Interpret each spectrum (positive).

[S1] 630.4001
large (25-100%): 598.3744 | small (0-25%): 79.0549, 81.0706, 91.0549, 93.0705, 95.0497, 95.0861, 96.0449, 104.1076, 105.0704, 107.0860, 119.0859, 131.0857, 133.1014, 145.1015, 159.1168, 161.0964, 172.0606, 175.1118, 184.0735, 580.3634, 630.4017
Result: Peaks explained: 598.3744 C35H52NO7+, 172.0606 C7H10NO4+, 119.0859 C9H11+, 105.0704 C8H9+, 96.0449 C5H6NO+, 93.0705 C7H9+. Tentative composition C36H56NO8+. Confidence 0.88. RT = 9.8 min

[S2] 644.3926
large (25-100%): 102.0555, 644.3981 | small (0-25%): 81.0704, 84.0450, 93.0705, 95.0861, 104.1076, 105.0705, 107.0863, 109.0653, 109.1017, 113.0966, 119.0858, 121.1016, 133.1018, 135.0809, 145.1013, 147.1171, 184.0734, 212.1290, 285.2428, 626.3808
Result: Tentative formulas, best first: C33H59NO9P+ (96% of fragment height); C40H54NO6+ (96% of fragment height). If right, neutral C33H58NO9P, [M+H]+. Assuming C33H59NO9P+: fragments: 285.2428 C17H33O3+, 184.0734 C5H15NO4P+, 104.1076 C5H14NO+, 102.0555 C4H8NO2+, 95.0861 C7H11+, 84.0450 C4H6NO+. RT = 9.8 min

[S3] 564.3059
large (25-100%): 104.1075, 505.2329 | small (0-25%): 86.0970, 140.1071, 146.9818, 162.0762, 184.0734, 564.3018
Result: Assigned ions: 505.2329 C25H39NaO7P+, 162.0762 C6H12NO4+, 146.9818 C2H5NaO4P+, 104.1075 C5H14NO+, 86.0970 C5H12N+. Probably LPC 20:5, C28H48NO7P, as [M+Na]+. Confidence 0.72. RT = 9.8 min

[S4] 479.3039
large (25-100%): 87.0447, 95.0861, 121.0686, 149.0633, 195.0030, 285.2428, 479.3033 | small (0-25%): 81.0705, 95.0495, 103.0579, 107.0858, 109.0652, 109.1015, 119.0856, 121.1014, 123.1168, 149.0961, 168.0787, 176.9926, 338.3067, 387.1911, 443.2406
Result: Small ions: 109.1015 C8H13+, 95.0861 C7H11+, 87.0447 C4H7O2+. RT = 9.9 min

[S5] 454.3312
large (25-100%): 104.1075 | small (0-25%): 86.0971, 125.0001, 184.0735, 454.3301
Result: Assigned ions: 184.0735 C5H15NO4P+, 104.1075 C5H14NO+, 86.0971 C5H12N+. Probably LPC O-14:0, C22H48NO6P, as [M+H]+. Confidence 0.79. RT = 9.8 min

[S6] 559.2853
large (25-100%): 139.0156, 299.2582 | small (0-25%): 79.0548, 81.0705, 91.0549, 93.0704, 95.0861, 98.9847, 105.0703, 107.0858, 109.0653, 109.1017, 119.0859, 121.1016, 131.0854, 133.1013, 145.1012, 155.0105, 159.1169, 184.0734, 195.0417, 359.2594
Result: Tentative composition C28H48O7PS+. This scan alone may not settle the call. Confidence 0.83. RT = 9.8 min

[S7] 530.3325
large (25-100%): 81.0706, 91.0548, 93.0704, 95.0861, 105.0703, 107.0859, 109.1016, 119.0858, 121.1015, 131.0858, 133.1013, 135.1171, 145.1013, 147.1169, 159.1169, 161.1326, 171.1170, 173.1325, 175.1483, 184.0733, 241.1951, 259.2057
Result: Small ions: 161.1326 C12H17+, 147.1169 C11H15+, 119.0858 C9H11+. RT = 9.9 min

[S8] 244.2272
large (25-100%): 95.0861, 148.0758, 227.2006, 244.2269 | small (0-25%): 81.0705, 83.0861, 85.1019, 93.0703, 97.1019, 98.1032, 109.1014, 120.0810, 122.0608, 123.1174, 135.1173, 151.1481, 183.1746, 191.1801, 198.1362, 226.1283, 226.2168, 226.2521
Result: Precursor loses NH3 to 227.2006, H2O to 226.2168. Main product ions: 227.2006 C14H27O2+, 226.2168 C14H28NO+, 95.0861 C7H11+. Tentatively N-lauroylethanolamine, CCCCCCCCCCCC(=O)NCCO or a related isomer (C14H29NO2, [M+H]+). Class: Organonitrogen compounds. Confidence 0.68. RT = 9.8 min

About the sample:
Source given for the study: environmental samples
Mass spectrometer: Q Exactive
Preparation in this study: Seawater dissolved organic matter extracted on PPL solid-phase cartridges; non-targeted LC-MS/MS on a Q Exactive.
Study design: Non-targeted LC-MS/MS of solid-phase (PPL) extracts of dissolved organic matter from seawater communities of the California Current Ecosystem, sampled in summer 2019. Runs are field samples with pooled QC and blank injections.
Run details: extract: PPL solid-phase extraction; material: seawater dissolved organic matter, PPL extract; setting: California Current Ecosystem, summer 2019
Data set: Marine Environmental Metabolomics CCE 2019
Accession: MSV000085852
